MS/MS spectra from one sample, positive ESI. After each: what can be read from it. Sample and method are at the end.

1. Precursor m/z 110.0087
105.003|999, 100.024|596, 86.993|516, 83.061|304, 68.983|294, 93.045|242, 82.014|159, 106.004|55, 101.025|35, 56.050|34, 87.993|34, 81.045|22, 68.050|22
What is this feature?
Probably not a sample metabolite as such: magnesium adduct ion, MgC3H4NO2+. RT = 13 s

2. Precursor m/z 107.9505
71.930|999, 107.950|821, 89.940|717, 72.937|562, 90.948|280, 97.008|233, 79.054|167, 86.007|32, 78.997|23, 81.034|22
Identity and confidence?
Likely inorganic or metal-containing ion. RT = 33 s

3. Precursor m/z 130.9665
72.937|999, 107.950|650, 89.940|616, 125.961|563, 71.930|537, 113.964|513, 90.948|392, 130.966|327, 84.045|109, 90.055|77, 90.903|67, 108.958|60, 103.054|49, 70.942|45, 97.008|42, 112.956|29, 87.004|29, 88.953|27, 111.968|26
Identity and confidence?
Likely inorganic or metal-containing ion. RT = 35 s

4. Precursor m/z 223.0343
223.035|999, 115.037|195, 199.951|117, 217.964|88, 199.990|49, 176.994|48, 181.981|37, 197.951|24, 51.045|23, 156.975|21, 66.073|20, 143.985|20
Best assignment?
Mass differences fit C2H6O to 176.994. Ion formula C5H13NaO6P+; adduct and structure open. This scan alone may not settle the call. RT = 19 s

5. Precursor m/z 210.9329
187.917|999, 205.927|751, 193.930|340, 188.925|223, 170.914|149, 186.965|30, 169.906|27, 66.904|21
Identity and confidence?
Likely inorganic or metal-containing ion. RT = 35 s

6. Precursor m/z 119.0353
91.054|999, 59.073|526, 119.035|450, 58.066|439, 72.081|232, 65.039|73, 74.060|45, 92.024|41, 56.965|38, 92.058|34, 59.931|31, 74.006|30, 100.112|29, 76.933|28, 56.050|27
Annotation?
Ion formula C5H3N4+; adduct and structure open. This ion alone may not settle the call. RT = 20 s

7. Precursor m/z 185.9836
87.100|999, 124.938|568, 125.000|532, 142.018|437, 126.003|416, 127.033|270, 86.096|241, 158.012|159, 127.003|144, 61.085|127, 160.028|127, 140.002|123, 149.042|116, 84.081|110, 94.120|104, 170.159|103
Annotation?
Unknown. RT = 14 s

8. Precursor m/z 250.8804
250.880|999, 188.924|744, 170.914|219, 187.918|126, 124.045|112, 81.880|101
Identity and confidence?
Mass differences fit HPO3 to 170.914. Ion formula probably C2H4Cl3NaO4P+. RT = 25 s

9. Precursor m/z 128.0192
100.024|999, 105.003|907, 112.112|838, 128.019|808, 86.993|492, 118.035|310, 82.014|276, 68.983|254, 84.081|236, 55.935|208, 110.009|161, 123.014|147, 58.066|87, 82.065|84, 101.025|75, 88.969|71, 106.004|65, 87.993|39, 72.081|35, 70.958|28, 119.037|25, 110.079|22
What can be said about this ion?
Probably not a sample metabolite as such: magnesium adduct ion, MgC3H6NO3+. RT = 13 s

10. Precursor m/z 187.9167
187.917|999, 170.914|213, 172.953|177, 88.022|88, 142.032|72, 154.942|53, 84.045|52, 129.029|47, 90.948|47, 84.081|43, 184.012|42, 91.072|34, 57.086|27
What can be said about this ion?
No annotation. RT = 19 s

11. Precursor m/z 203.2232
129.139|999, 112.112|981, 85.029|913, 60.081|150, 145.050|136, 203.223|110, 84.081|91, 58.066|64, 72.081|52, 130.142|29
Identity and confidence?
C10H26N4, seen as [M+H]+; assigned to Spermine, NCCCNCCCCNCCCN. Some main peaks are unassigned, so the spectrum may be mixed. RT = 29 s

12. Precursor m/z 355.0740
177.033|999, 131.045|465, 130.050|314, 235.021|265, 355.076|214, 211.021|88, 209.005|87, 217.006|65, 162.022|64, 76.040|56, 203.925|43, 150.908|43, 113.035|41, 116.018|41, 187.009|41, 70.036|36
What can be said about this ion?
Likely Cys-Gly disulfide, NC(CSSCC(N)C(=O)NCC(=O)O)C(=O)NCC(=O)O or a close isomer (C10H18N4O6S2, [M+H]+). Likely class: Carboxylic acids and derivatives. RT = 21 s.
Chance of each structure for C10H18N4O6S2 [M+H]+: Cys-Gly disulfide, NC(CSSCC(N)C(=O)NCC(=O)O)C(=O)NCC(=O)O (0.72); other (0.28)

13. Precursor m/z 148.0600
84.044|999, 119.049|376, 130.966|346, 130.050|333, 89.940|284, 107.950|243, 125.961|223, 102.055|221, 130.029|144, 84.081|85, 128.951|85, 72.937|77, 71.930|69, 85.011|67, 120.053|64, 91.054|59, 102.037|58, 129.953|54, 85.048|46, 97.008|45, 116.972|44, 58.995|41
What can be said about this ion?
Mass differences fit H2O to 130.050, CH2O2 to 102.055, CH2O2 + H2O to 84.044. Likely glutamic acid, NC(CCC(=O)O)C(=O)O (C5H9NO4, [M+H]+). Some main peaks are unassigned, so the spectrum may be mixed. RT = 23 s

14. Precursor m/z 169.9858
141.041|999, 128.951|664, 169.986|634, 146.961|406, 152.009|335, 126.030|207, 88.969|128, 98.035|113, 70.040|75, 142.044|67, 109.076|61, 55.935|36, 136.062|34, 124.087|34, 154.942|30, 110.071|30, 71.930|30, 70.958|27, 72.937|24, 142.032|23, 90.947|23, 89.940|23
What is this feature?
Likely inorganic or metal-containing ion. This scan alone may not settle the call. RT = 18 s

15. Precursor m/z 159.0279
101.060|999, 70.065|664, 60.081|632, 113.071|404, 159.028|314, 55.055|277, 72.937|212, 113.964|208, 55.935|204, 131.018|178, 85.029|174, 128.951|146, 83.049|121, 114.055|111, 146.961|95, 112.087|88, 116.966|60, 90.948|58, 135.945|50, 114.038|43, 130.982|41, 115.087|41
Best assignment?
Likely inorganic or metal-containing ion. This scan alone may not settle the call. RT = 20 s

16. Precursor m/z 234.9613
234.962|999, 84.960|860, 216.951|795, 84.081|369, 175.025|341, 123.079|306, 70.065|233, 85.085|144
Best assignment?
Likely inorganic or metal-containing ion. This scan alone may not settle the call. RT = 14 s

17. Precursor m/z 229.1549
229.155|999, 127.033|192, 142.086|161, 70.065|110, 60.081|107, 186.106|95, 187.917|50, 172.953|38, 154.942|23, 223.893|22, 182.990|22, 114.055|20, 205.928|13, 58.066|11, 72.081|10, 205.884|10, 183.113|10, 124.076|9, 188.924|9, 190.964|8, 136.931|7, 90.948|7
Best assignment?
Ion formula C11H21N2O3+; adduct and structure open. This scan alone may not settle the call. RT = 21 s

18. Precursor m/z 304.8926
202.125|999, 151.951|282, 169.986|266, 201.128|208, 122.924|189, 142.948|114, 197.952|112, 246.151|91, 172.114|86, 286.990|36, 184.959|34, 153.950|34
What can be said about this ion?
Likely inorganic or metal-containing ion. RT = 14 s

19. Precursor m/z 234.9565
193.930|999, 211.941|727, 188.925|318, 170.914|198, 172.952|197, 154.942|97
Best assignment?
Likely inorganic or metal-containing ion. RT = 30 s

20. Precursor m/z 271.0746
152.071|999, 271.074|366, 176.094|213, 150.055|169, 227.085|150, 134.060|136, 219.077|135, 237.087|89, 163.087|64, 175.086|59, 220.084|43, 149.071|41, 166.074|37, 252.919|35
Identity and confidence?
Mass differences fit CO2 to 227.085. [M+H]+ of C11H14N2O4S; best candidate, uncertain: Cc1ncc(CO)c(C2NC(C(=O)O)CS2)c1O. Likely class: Carboxylic acids and derivatives. RT = 26 s.
Chance of each structure for C11H14N2O4S [M+H]+: Cc1ncc(CO)c(C2NC(C(=O)O)CS2)c1O (0.55); Cc1ncc(CO)c(C=NC(CS)C(=O)O)c1O (in silico) (0.07); other (0.38)

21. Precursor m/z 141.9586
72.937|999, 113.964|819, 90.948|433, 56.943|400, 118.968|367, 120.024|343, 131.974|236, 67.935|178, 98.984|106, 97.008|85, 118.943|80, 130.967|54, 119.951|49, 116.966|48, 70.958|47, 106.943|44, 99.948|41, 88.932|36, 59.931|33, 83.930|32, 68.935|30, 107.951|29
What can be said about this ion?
Likely inorganic or metal-containing ion. RT = 27 s

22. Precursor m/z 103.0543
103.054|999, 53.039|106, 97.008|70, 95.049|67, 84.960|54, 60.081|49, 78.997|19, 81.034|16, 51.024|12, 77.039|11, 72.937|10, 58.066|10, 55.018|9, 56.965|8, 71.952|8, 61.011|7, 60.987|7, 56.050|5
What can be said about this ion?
Ion formula C8H7+; adduct and structure open. This ion alone may not settle the call. RT = 29 s

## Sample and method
Organism or sample type: Mus musculus
Mass spectrometer: Q Exactive
Material: bladder
Method: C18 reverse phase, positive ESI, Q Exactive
Extract: methanol-water (1:1)
Sex: female
Study: ABX 3D Mouse Plates 17-21
Tags: Antibiotics, mouse models
